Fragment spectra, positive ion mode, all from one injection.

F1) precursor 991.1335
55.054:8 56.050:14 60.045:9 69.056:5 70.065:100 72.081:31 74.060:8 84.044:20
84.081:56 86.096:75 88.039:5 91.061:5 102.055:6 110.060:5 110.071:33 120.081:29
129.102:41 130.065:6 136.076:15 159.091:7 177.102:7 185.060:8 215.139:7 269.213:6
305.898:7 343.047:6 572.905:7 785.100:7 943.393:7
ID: Small ions: 159.091 C10H11N2+, 136.076 C8H10NO+, 130.065 C9H8N+, 129.102 C6H13N2O+, 120.081 C8H10N+, 110.071 C5H8N3+, 110.060 C6H8NO+, 102.055 C4H8NO2+, 86.096 C5H12N+, 84.081 C5H10N+, 84.044 C4H6NO+, 74.060 C3H8NO+, 72.081 C4H10N+, 70.065 C4H8N+, 60.045 C2H6NO+, 56.050 C3H6N+, 55.054 C4H7+. Often a marker: 120.081 (phenylalanine immonium), 110.071 (histidine immonium), 86.096 (leucine or isoleucine immonium); isomers are possible. tR 295 s.

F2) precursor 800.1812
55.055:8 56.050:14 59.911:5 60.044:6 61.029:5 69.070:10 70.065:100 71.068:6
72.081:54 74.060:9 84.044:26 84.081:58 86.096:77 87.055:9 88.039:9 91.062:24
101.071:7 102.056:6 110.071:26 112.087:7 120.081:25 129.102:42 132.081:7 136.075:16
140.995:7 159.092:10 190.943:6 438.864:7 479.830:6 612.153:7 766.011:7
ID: Small ions: 159.092 C10H11N2+, 136.075 C8H10NO+, 129.102 C6H13N2O+, 120.081 C8H10N+, 112.087 C5H10N3+, 110.071 C5H8N3+, 102.056 C4H8NO2+, 101.071 C4H9N2O+, 88.039 C3H6NO2+, 87.055 C3H7N2O+, 86.096 C5H12N+, 84.081 C5H10N+, 84.044 C4H6NO+, 74.060 C3H8NO+, 72.081 C4H10N+, 70.065 C4H8N+, 69.070 C5H9+, 60.044 C2H6NO+, 56.050 C3H6N+, 55.055 C4H7+. Often a marker: 136.075 (tyrosine immonium), 120.081 (phenylalanine immonium), 110.071 (histidine immonium); isomers are possible. tR 296 s.

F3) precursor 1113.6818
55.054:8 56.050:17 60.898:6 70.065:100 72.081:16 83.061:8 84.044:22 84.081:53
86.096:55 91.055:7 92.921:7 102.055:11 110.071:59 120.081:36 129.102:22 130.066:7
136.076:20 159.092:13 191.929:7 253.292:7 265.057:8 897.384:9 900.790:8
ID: Ion formula probably C60H94N6NaO12+. Another ion of the same compound would help confirm this. (p = 0.74). tR 296 s.
Peak formulas, by exact mass: 55.054 C4H7+ | 56.050 C3H6N+ | 70.065 C4H8N+ | 72.081 C4H10N+ | 83.061 C4H7N2+ | 84.044 C4H6NO+ | 84.081 C5H10N+ | 86.096 C5H12N+ | 91.055 C7H7+ | 102.055 C4H8NO2+ | 110.071 C5H8N3+ | 120.081 C8H10N+ | 129.102 C6H13N2O+ | 130.066 C9H8N+ | 136.076 C8H10NO+ | 159.092 C10H11N2+

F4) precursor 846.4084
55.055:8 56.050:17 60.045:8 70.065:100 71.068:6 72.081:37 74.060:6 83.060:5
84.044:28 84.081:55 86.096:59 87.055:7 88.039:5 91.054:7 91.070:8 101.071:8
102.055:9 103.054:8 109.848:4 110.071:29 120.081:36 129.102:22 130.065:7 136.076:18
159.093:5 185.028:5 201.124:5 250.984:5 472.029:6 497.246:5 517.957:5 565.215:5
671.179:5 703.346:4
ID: Small ions: 136.076 C8H10NO+, 130.065 C9H8N+, 129.102 C6H13N2O+, 120.081 C8H10N+, 110.071 C5H8N3+, 103.054 C8H7+, 102.055 C4H8NO2+, 101.071 C4H9N2O+, 91.054 C7H7+, 88.039 C3H6NO2+, 87.055 C3H7N2O+, 86.096 C5H12N+, 84.081 C5H10N+, 84.044 C4H6NO+, 83.060 C4H7N2+, 74.060 C3H8NO+, 72.081 C4H10N+, 70.065 C4H8N+, 60.045 C2H6NO+, 56.050 C3H6N+, 55.055 C4H7+. Often a marker: 136.076 (tyrosine immonium), 120.081 (phenylalanine immonium), 110.071 (histidine immonium); isomers are possible. tR 296 s.

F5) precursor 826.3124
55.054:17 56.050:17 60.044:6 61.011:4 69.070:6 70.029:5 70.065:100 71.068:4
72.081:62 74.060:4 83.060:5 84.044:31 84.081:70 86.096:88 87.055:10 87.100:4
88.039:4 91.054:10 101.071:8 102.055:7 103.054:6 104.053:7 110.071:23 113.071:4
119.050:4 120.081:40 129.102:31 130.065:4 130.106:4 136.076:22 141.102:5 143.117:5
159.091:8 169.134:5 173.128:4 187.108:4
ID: Small ions: 159.091 C10H11N2+, 143.117 C7H15N2O+, 136.076 C8H10NO+, 129.102 C6H13N2O+, 120.081 C8H10N+, 110.071 C5H8N3+, 103.054 C8H7+, 102.055 C4H8NO2+, 101.071 C4H9N2O+, 91.054 C7H7+, 87.055 C3H7N2O+, 86.096 C5H12N+, 84.081 C5H10N+, 84.044 C4H6NO+, 72.081 C4H10N+, 70.065 C4H8N+, 69.070 C5H9+, 60.044 C2H6NO+, 56.050 C3H6N+, 55.054 C4H7+. Often a marker: 136.076 (tyrosine immonium), 120.081 (phenylalanine immonium), 110.071 (histidine immonium); isomers are possible. tR 297 s.

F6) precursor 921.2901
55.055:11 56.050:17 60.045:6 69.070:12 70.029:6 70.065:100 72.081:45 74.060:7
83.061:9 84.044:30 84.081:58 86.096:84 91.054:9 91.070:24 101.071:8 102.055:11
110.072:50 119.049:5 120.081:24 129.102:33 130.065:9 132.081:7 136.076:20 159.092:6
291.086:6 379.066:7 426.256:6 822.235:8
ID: Small ions: 159.092 C10H11N2+, 136.076 C8H10NO+, 132.081 C9H10N+, 130.065 C9H8N+, 129.102 C6H13N2O+, 120.081 C8H10N+, 110.072 C5H8N3+, 102.055 C4H8NO2+, 101.071 C4H9N2O+, 91.054 C7H7+, 86.096 C5H12N+, 84.081 C5H10N+, 84.044 C4H6NO+, 83.061 C4H7N2+, 74.060 C3H8NO+, 72.081 C4H10N+, 70.065 C4H8N+, 70.029 C3H4NO+, 69.070 C5H9+, 60.045 C2H6NO+, 56.050 C3H6N+, 55.055 C4H7+. Often a marker: 136.076 (tyrosine immonium), 120.081 (phenylalanine immonium), 110.072 (histidine immonium); isomers are possible. tR 297 s.

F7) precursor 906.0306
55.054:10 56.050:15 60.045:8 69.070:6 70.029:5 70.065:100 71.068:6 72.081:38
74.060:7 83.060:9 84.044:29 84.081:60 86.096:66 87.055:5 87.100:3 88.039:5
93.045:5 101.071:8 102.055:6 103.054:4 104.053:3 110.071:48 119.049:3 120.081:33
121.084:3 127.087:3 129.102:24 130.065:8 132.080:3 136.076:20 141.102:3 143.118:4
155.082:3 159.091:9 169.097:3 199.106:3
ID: Small ions: 159.091 C10H11N2+, 136.076 C8H10NO+, 130.065 C9H8N+, 129.102 C6H13N2O+, 120.081 C8H10N+, 110.071 C5H8N3+, 102.055 C4H8NO2+, 101.071 C4H9N2O+, 93.045 C5H5N2+, 87.055 C3H7N2O+, 86.096 C5H12N+, 84.081 C5H10N+, 84.044 C4H6NO+, 83.060 C4H7N2+, 74.060 C3H8NO+, 72.081 C4H10N+, 70.065 C4H8N+, 69.070 C5H9+, 60.045 C2H6NO+, 56.050 C3H6N+, 55.054 C4H7+. Often a marker: 136.076 (tyrosine immonium), 120.081 (phenylalanine immonium), 110.071 (histidine immonium); isomers are possible. tR 297 s.

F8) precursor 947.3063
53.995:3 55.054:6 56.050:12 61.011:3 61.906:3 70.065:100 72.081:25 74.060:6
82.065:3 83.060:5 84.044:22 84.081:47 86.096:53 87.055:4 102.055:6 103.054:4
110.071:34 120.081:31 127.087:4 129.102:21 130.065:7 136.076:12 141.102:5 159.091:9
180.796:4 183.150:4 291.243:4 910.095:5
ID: Small ions: 159.091 C10H11N2+, 141.102 C7H13N2O+, 136.076 C8H10NO+, 130.065 C9H8N+, 129.102 C6H13N2O+, 120.081 C8H10N+, 110.071 C5H8N3+, 102.055 C4H8NO2+, 86.096 C5H12N+, 84.081 C5H10N+, 84.044 C4H6NO+, 74.060 C3H8NO+, 72.081 C4H10N+, 70.065 C4H8N+, 56.050 C3H6N+, 55.054 C4H7+. Often a marker: 120.081 (phenylalanine immonium), 110.071 (histidine immonium), 86.096 (leucine or isoleucine immonium); isomers are possible. tR 298 s.

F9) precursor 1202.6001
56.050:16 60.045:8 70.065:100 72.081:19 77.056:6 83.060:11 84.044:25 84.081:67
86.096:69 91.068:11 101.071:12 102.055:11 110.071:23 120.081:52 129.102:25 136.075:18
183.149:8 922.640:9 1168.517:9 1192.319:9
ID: Small ions: 136.075 C8H10NO+, 120.081 C8H10N+, 110.071 C5H8N3+, 102.055 C4H8NO2+, 101.071 C4H9N2O+, 86.096 C5H12N+, 84.081 C5H10N+, 84.044 C4H6NO+, 83.060 C4H7N2+, 72.081 C4H10N+, 70.065 C4H8N+, 60.045 C2H6NO+, 56.050 C3H6N+. Often a marker: 136.075 (tyrosine immonium), 120.081 (phenylalanine immonium), 110.071 (histidine immonium); isomers are possible. tR 299 s.

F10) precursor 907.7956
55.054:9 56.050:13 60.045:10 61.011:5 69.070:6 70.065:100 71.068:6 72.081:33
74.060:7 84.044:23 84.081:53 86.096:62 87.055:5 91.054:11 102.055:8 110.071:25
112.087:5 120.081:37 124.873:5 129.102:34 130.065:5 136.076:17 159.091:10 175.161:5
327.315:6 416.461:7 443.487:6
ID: Small ions: 159.091 C10H11N2+, 136.076 C8H10NO+, 130.065 C9H8N+, 129.102 C6H13N2O+, 120.081 C8H10N+, 110.071 C5H8N3+, 102.055 C4H8NO2+, 91.054 C7H7+, 87.055 C3H7N2O+, 86.096 C5H12N+, 84.081 C5H10N+, 84.044 C4H6NO+, 74.060 C3H8NO+, 72.081 C4H10N+, 70.065 C4H8N+, 69.070 C5H9+, 60.045 C2H6NO+, 56.050 C3H6N+, 55.054 C4H7+. Often a marker: 136.076 (tyrosine immonium), 120.081 (phenylalanine immonium), 110.071 (histidine immonium); isomers are possible. tR 299 s.

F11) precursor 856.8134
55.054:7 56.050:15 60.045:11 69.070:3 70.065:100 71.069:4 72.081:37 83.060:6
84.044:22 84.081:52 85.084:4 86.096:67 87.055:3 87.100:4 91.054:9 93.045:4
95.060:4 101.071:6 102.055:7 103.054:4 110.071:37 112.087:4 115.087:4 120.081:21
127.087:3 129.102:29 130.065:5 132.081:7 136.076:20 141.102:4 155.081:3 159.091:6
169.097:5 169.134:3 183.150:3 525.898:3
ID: Small ions: 159.091 C10H11N2+, 136.076 C8H10NO+, 132.081 C9H10N+, 130.065 C9H8N+, 129.102 C6H13N2O+, 120.081 C8H10N+, 110.071 C5H8N3+, 102.055 C4H8NO2+, 101.071 C4H9N2O+, 91.054 C7H7+, 86.096 C5H12N+, 84.081 C5H10N+, 84.044 C4H6NO+, 83.060 C4H7N2+, 72.081 C4H10N+, 70.065 C4H8N+, 60.045 C2H6NO+, 56.050 C3H6N+, 55.054 C4H7+. Often a marker: 136.076 (tyrosine immonium), 120.081 (phenylalanine immonium), 110.071 (histidine immonium); isomers are possible. tR 300 s.

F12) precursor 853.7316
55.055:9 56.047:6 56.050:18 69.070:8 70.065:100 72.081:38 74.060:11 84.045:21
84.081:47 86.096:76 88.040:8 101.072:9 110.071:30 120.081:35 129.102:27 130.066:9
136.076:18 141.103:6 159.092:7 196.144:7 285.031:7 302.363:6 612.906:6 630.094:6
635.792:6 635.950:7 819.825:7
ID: Small ions: 159.092 C10H11N2+, 136.076 C8H10NO+, 130.066 C9H8N+, 129.102 C6H13N2O+, 120.081 C8H10N+, 110.071 C5H8N3+, 101.072 C4H9N2O+, 88.040 C3H6NO2+, 86.096 C5H12N+, 84.081 C5H10N+, 84.045 C4H6NO+, 74.060 C3H8NO+, 72.081 C4H10N+, 70.065 C4H8N+, 69.070 C5H9+, 56.050 C3H6N+, 55.055 C4H7+. Often a marker: 136.076 (tyrosine immonium), 120.081 (phenylalanine immonium), 110.071 (histidine immonium); isomers are possible. tR 301 s.

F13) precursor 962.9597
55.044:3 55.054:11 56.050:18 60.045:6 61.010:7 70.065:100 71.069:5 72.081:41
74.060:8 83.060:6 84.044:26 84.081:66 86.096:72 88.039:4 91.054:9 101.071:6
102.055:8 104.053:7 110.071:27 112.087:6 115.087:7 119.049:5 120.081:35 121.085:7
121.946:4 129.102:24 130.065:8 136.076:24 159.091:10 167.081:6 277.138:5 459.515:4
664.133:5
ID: Small ions: 167.081 C8H11N2O2+, 159.091 C10H11N2+, 136.076 C8H10NO+, 130.065 C9H8N+, 129.102 C6H13N2O+, 120.081 C8H10N+, 115.087 C5H11N2O+, 112.087 C5H10N3+, 110.071 C5H8N3+, 102.055 C4H8NO2+, 101.071 C4H9N2O+, 91.054 C7H7+, 86.096 C5H12N+, 84.081 C5H10N+, 84.044 C4H6NO+, 83.060 C4H7N2+, 74.060 C3H8NO+, 72.081 C4H10N+, 70.065 C4H8N+, 60.045 C2H6NO+, 56.050 C3H6N+, 55.054 C4H7+. Often a marker: 136.076 (tyrosine immonium), 120.081 (phenylalanine immonium), 110.071 (histidine immonium); isomers are possible. tR 302 s.

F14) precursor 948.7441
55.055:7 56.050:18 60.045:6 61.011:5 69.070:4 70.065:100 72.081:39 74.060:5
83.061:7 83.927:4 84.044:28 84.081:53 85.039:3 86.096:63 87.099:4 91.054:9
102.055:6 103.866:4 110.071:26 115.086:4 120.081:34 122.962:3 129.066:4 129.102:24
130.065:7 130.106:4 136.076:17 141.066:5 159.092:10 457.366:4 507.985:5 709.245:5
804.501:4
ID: Small ions: 159.092 C10H11N2+, 136.076 C8H10NO+, 130.065 C9H8N+, 129.102 C6H13N2O+, 120.081 C8H10N+, 110.071 C5H8N3+, 102.055 C4H8NO2+, 91.054 C7H7+, 86.096 C5H12N+, 84.081 C5H10N+, 84.044 C4H6NO+, 83.061 C4H7N2+, 74.060 C3H8NO+, 72.081 C4H10N+, 70.065 C4H8N+, 60.045 C2H6NO+, 56.050 C3H6N+, 55.055 C4H7+. Often a marker: 136.076 (tyrosine immonium), 120.081 (phenylalanine immonium), 110.071 (histidine immonium); isomers are possible. tR 302 s.

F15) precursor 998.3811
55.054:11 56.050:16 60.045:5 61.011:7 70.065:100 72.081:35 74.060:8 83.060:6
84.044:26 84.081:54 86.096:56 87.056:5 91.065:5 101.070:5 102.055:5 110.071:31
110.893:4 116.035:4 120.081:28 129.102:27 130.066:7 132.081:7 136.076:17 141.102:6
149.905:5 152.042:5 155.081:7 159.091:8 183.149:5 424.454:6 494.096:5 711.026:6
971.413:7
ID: Small ions: 159.091 C10H11N2+, 155.081 C7H11N2O2+, 141.102 C7H13N2O+, 136.076 C8H10NO+, 132.081 C9H10N+, 130.066 C9H8N+, 129.102 C6H13N2O+, 120.081 C8H10N+, 110.071 C5H8N3+, 87.056 C3H7N2O+, 86.096 C5H12N+, 84.081 C5H10N+, 84.044 C4H6NO+, 83.060 C4H7N2+, 74.060 C3H8NO+, 72.081 C4H10N+, 70.065 C4H8N+, 60.045 C2H6NO+, 56.050 C3H6N+, 55.054 C4H7+. Often a marker: 136.076 (tyrosine immonium), 120.081 (phenylalanine immonium), 110.071 (histidine immonium); isomers are possible. tR 302 s.

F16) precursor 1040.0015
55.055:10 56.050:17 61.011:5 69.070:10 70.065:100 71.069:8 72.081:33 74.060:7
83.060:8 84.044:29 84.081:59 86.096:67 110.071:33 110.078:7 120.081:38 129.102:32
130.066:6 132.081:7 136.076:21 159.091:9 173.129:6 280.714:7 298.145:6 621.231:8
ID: Small ions: 173.129 C8H17N2O2+, 159.091 C10H11N2+, 136.076 C8H10NO+, 130.066 C9H8N+, 129.102 C6H13N2O+, 120.081 C8H10N+, 110.071 C5H8N3+, 86.096 C5H12N+, 84.081 C5H10N+, 84.044 C4H6NO+, 83.060 C4H7N2+, 74.060 C3H8NO+, 72.081 C4H10N+, 70.065 C4H8N+, 69.070 C5H9+, 56.050 C3H6N+, 55.055 C4H7+. Often a marker: 136.076 (tyrosine immonium), 120.081 (phenylalanine immonium), 110.071 (histidine immonium); isomers are possible. tR 303 s.

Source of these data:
Sample origin: Mus musculus
Instrument: Q Exactive
Extract: 70% methanol
Material: cecum
Data set: BAAT knockout mouse metabolome
Tags: Mouse, bile acid, BAAT
Repository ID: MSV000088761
